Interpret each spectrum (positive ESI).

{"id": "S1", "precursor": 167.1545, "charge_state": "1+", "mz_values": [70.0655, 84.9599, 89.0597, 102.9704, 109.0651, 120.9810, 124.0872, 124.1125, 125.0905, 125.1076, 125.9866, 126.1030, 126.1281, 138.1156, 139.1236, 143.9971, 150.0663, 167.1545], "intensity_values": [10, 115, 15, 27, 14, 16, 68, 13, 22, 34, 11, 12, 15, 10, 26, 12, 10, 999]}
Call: Best ion formula, uncertain: C10H19N2+. The call may need more than this one scan. Eluted at 6.9 min.

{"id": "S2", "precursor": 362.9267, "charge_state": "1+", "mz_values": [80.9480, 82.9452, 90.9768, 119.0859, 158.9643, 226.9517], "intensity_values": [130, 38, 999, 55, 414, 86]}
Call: Probably not a sample metabolite as such: salt cluster ion, C5H5O10Na6+. Eluted at 6.9 min.

{"id": "S3", "precursor": 336.3111, "charge_state": "1+", "mz_values": [57.0704, 80.9481, 89.0598, 90.0632, 90.9767, 107.0704, 133.0864, 151.0968, 152.1000], "intensity_values": [32, 76, 809, 36, 65, 43, 107, 999, 61], "annotation": ["", "", "", "", "", "C4H11O3+", "", "C6H15O4+", ""]}
Call: Likely Triethylene Glycol Monododecyl Ether, CCCCCCCCCCCCOCCOCCOCCO or a close isomer (C18H38O4, [M+NH4]+). Likely class: Organooxygen compounds. Eluted at 7.0 min.
Candidates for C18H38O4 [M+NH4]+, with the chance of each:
78% Triethylene Glycol Monododecyl Ether, CCCCCCCCCCCCOCCOCCOCCO
5% 2-[2-(2-dodecan-2-yloxyethoxy)ethoxy]ethanol, CCCCCCCCCCC(C)OCCOCCOCCO
4% 2-[2-(2-dodecan-3-yloxyethoxy)ethoxy]ethanol, CCCCCCCCCC(CC)OCCOCCOCCO
13% something else

{"id": "S4", "precursor": 281.2592, "charge_state": "1+", "mz_values": [57.0704, 60.0449, 69.0702, 73.0400, 83.0858, 90.9767, 97.1013, 109.1014, 182.1907, 184.8897, 221.2269, 225.1023, 225.1965, 238.1106, 238.2531, 239.2565, 240.2687, 281.2591], "intensity_values": [49, 50, 155, 132, 117, 174, 83, 80, 223, 44, 65, 144, 66, 64, 486, 74, 79, 999], "annotation": ["C4H9+", "C2H6NO+", "C5H9+", "C2H5N2O+", "C6H11+", "", "C7H13+", "C8H13+", "C12H24N+ loss of C5H9NO", "", "C16H29+ loss of CH4N2O", "", "C13H25N2O+ loss of C4H8", "", "C16H32N+ loss of HNCO", "", "", "C17H33N2O+ (precursor)"]}
Call: C17H33N2O+; most likely C17H32N2O as [M+H]+. No structure assigned. Eluted at 6.9 min.

{"id": "S5", "precursor": 556.4426, "charge_state": "1+", "mz_values": [87.0442, 89.0598, 90.0632, 133.0863, 134.0895, 177.1125, 283.1753, 371.2278, 372.2309], "intensity_values": [40, 999, 36, 655, 39, 197, 32, 252, 45], "annotation": ["", "C4H9O2+", "", "C6H13O3+", "", "C8H17O4+", "", "C16H35O9+", ""]}
Call: Likely Octaethylene glycol monododecyl ether, CCCCCCCCCCCCOCCOCCOCCOCCOCCOCCOCCOCCO or a close isomer (C28H58O9, [M+NH4]+). Likely class: Organooxygen compounds. Eluted at 6.9 min.
Candidates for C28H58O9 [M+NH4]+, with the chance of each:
74% Octaethylene glycol monododecyl ether, CCCCCCCCCCCCOCCOCCOCCOCCOCCOCCOCCOCCO
26% something else

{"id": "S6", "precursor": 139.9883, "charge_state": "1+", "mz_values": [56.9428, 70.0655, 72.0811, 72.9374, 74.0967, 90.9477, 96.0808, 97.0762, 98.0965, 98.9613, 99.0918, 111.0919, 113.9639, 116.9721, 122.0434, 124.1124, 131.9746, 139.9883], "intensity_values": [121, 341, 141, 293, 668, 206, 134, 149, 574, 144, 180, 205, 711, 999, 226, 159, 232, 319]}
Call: Likely inorganic or metal-containing ion. This scan alone may not settle the call. Eluted at 6.8 min.

{"id": "S7", "precursor": 194.1182, "charge_state": "1+", "mz_values": [58.0656, 60.0449, 89.0598, 93.0699, 107.0858, 109.1014, 113.9640, 131.9743, 133.0861, 135.0444, 135.1172, 136.0479, 136.1207, 137.0965, 149.9617, 152.1434, 172.9777, 194.1182], "intensity_values": [138, 58, 233, 83, 51, 30, 44, 27, 57, 497, 565, 62, 58, 26, 29, 31, 43, 999], "annotation": ["C3H8N+", "C2H6NO+", "", "C7H9+", "C8H11+ loss of C3H5NO2", "C8H13+ loss of C3H3NO2", "", "", "", "C8H7O2+ loss of C3H9N", "C10H15+ loss of CHNO2", "", "", "C9H13O+ loss of C2H3NO", "", "", "", "C11H16NO2+ (precursor)"]}
Call: Best ion formula, uncertain: C11H16NO2+. Eluted at 7.0 min.
Candidates, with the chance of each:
30% (3-carboxyphenyl)methyl-trimethylazanium, C[N+](C)(C)Cc1cccc(C(=O)O)c1 as [M]+
17% (4-carboxyphenyl)methyl-trimethylazanium, C[N+](C)(C)Cc1ccc(C(=O)O)cc1 as [M]+
7% 1,3-Benzodioxolylbutanamine, CCC(N)Cc1ccc2c(c1)OCO2 as [M+H]+
46% something else

{"id": "S8", "precursor": 468.3899, "charge_state": "1+", "mz_values": [89.0599, 90.0632, 133.0863, 134.0896, 177.1126, 195.1236, 239.1489, 283.1754, 284.1788], "intensity_values": [999, 40, 647, 45, 162, 40, 34, 564, 82], "annotation": ["", "", "", "", "", "C8H19O5+", "", "C12H27O7+", ""]}
Call: C24H54NO7+; most likely C24H50O7 as [M+NH4]+. No structure assigned. Likely class: Organooxygen compounds. Eluted at 6.9 min.
Candidates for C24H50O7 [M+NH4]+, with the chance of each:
38% Hexaethylene glycol monododecyl ether, CCCCCCCCCCCCOCCOCCOCCOCCOCCOCCO
5% CCCCCCCCCCC(C)OCCOCCOCCOCCOCCOCCO (in silico)
57% something else

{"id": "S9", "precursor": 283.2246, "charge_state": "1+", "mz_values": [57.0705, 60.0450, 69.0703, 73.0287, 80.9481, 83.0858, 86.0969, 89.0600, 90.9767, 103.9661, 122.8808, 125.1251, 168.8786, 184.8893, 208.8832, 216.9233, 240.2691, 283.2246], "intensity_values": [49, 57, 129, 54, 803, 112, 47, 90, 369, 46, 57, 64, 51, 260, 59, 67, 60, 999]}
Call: Likely inorganic or metal-containing ion. This scan alone may not settle the call. Eluted at 6.8 min.

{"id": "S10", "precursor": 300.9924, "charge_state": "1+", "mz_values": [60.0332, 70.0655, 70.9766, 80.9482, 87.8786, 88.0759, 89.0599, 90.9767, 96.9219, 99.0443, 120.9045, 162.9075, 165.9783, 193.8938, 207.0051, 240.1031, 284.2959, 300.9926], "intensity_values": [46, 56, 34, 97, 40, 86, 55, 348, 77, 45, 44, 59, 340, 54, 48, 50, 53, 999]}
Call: Likely inorganic or metal-containing ion. Eluted at 6.8 min.

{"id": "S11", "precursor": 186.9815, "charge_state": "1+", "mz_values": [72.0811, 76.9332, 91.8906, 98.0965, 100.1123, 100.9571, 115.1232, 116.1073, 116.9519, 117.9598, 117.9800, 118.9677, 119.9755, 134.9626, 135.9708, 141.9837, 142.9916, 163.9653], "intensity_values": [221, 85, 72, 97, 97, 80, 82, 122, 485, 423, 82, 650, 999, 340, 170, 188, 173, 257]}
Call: Likely inorganic or metal-containing ion. Eluted at 7.0 min.

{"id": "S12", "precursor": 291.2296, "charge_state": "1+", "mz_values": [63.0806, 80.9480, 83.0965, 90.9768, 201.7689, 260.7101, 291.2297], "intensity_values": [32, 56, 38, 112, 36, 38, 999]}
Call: Ion formula C17H32NaO2+; adduct and structure open. This ion alone may not settle the call. Eluted at 6.8 min.

{"id": "S13", "precursor": 279.1593, "charge_state": "1+", "mz_values": [57.0704, 64.9779, 80.9480, 90.9768, 149.0236, 150.0270, 225.1026], "intensity_values": [260, 50, 57, 157, 999, 99, 33], "annotation": ["C4H9+", "", "", "", "C8H5O3+", "", ""]}
Call: Tentatively Dibutyl phthalate, CCCCOC(=O)c1ccccc1C(=O)OCCCC or a related isomer (C16H22O4, [M+H]+). Likely class: Benzene and substituted derivatives. This scan alone may not settle the call. Eluted at 6.8 min.
Candidates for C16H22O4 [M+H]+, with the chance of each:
52% Dibutyl phthalate, CCCCOC(=O)c1ccccc1C(=O)OCCCC
9% Diisobutyl phthalate, CC(C)COC(=O)c1ccccc1C(=O)OCC(C)C
39% something else

{"id": "S14", "precursor": 688.5216, "charge_state": "1+", "mz_values": [64.9778, 87.0442, 89.0598, 127.1043, 128.9538, 133.0863, 134.0899, 177.1123, 194.2184, 230.2424, 295.1493, 468.7407, 503.3082, 529.9997, 547.3736, 559.9864, 608.5908, 655.4502], "intensity_values": [98, 99, 999, 49, 55, 564, 55, 148, 49, 51, 52, 51, 60, 49, 56, 55, 50, 49], "annotation": ["", "C4H7O2+", "C4H9O2+", "", "", "C6H13O3+", "", "C8H17O4+", "", "", "", "", "C22H47O12+", "", "", "", "", ""]}
Call: C34H74NO12+; most likely C34H70O12 as [M+NH4]+. No structure assigned. Likely class: Organooxygen compounds. This scan alone may not settle the call. Eluted at 6.8 min.
Candidates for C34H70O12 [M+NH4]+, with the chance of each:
36% CCCCCCCCCCCCOCCOCCOCCOCCOCCOCCOCCOCCOCCOCCOCCO
64% something else

{"id": "S15", "precursor": 171.1858, "charge_state": "1+", "mz_values": [72.0447, 72.0811, 86.0967, 89.0711, 100.1122, 101.1154, 128.1436, 130.0615, 142.1468, 149.9407, 171.1858], "intensity_values": [72, 89, 66, 111, 999, 65, 86, 81, 63, 60, 79], "annotation": ["", "C4H10N+ loss of C6H13N", "C5H12N+ loss of C5H11N", "", "C6H14N+ loss of C4H9N", "", "C8H18N+ loss of C2H5N", "", "", "", "C10H23N2+ (precursor)"]}
Call: C10H23N2+; most likely C10H22N2 as [M+H]+. No structure assigned. Eluted at 7.0 min.

{"id": "S16", "precursor": 644.4951, "charge_state": "1+", "mz_values": [87.0442, 89.0598, 90.9767, 133.0863, 134.0896, 158.9643, 177.1124, 226.9515, 459.2810, 460.2838], "intensity_values": [66, 999, 84, 560, 45, 54, 187, 80, 107, 46], "annotation": ["C4H7O2+", "C4H9O2+", "", "C6H13O3+", "", "", "C8H17O4+", "", "C20H43O11+", ""]}
Call: C32H70NO11+; most likely C32H66O11 as [M+NH4]+. No structure assigned. Likely class: Organooxygen compounds. Eluted at 6.9 min.
Candidates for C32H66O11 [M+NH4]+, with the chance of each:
37% CCCCCCCCCCCCOCCOCCOCCOCCOCCOCCOCCOCCOCCOCCO
6% CC(C)CC(C)CC(CC(C)C)OCCOCCOCCOCCOCCOCCOCCOCCOCCOCCO
4% CCCCCCCCCCC(C)OCCOCCOCCOCCOCCOCCOCCOCCOCCOCCO (in silico)
53% something else

{"id": "S17", "precursor": 600.4692, "charge_state": "1+", "mz_values": [87.0442, 89.0598, 90.0632, 133.0863, 134.0898, 177.1124, 415.2543], "intensity_values": [60, 999, 47, 615, 35, 159, 177], "annotation": ["C4H7O2+", "C4H9O2+", "", "C6H13O3+", "", "C8H17O4+", "C18H39O10+"]}
Call: Likely Polidocanol, CCCCCCCCCCCCOCCOCCOCCOCCOCCOCCOCCOCCOCCO or a close isomer (C30H62O10, [M+NH4]+). Likely class: Organooxygen compounds. Eluted at 6.9 min.
Candidates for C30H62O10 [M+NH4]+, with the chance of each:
86% Polidocanol, CCCCCCCCCCCCOCCOCCOCCOCCOCCOCCOCCOCCOCCO
14% something else

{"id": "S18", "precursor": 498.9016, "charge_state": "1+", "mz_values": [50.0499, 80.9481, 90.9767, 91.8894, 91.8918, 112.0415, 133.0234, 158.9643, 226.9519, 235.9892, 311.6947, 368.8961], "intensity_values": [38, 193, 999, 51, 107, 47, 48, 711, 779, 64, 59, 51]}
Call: Probably not a sample metabolite as such: salt cluster ion, C7H3O10F6Na6+. Eluted at 7.0 min.

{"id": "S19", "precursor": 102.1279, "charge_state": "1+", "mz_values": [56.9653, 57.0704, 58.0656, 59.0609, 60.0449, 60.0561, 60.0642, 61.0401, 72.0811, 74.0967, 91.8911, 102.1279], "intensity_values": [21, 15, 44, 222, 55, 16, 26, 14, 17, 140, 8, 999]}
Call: Ion formula C6H16N+; adduct and structure open. Eluted at 6.8 min.

{"id": "S20", "precursor": 460.2698, "charge_state": "1+", "mz_values": [69.0339, 73.0288, 89.0597, 90.9767, 92.0501, 119.0859, 120.0892, 135.0807, 184.8896, 207.0492, 333.0803, 415.2123], "intensity_values": [31, 40, 40, 99, 30, 999, 125, 193, 84, 32, 32, 51], "annotation": ["", "C3H5O2+", "", "", "", "C9H11+", "", "C9H11O+", "", "", "", "C22H32NaO6+ loss of C2H7N"]}
Call: Best ion formula, uncertain: C24H39NNaO6+. This ion alone may not settle the call. Eluted at 7.0 min.

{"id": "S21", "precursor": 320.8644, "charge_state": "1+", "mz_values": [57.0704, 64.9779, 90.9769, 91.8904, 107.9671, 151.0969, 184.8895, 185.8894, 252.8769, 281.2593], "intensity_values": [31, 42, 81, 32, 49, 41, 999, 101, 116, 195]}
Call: Likely inorganic or metal-containing ion. Eluted at 6.9 min.

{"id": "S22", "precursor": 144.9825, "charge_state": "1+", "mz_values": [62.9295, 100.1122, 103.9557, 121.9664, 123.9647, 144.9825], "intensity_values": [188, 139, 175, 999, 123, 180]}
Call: Likely inorganic or metal-containing ion. Eluted at 6.9 min.

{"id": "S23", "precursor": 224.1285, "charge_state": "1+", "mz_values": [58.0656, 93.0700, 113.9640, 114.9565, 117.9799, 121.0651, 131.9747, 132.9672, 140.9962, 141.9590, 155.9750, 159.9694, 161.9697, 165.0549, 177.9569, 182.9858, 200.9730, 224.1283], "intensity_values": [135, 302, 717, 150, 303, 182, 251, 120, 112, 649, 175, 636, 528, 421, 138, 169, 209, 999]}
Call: Best ion formula, uncertain: C12H18NO3+. The call may need more than this one scan. Much of the strong signal is not assigned to this ion. Eluted at 6.9 min.

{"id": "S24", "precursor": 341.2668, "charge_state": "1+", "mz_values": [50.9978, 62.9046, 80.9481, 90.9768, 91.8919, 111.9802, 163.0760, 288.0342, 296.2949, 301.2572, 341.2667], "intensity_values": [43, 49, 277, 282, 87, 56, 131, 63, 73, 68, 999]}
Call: Ion formula C18H38NaO4+; adduct and structure open. This ion alone may not settle the call. Eluted at 7.0 min.

{"id": "S25", "precursor": 424.3638, "charge_state": "1+", "mz_values": [89.0598, 90.0634, 90.9768, 107.0707, 133.0863, 134.0900, 151.0968, 177.1125, 195.1237, 239.1492, 240.1528], "intensity_values": [999, 39, 114, 32, 554, 41, 62, 102, 42, 680, 58], "annotation": ["", "", "", "", "", "", "C6H15O4+", "", "C8H19O5+", "C10H23O6+", ""]}
Call: Likely Laureth-5, CCCCCCCCCCCCOCCOCCOCCOCCOCCO or a close isomer (C22H46O6, [M+NH4]+). Eluted at 6.9 min.
Candidates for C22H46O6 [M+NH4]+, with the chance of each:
49% Laureth-5, CCCCCCCCCCCCOCCOCCOCCOCCOCCO
17% CCCCCCCCCCC(C)OCCOCCOCCOCCOCCO
9% CCCCCCCCCC(CC)OCCOCCOCCOCCOCCO
4% CCCCCCCC(CCCC)OCCOCCOCCOCCOCCO
21% something else

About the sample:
MS platform: Q Exactive
Run type: blank
Project: Nicotine Feeding Response Metabolomics
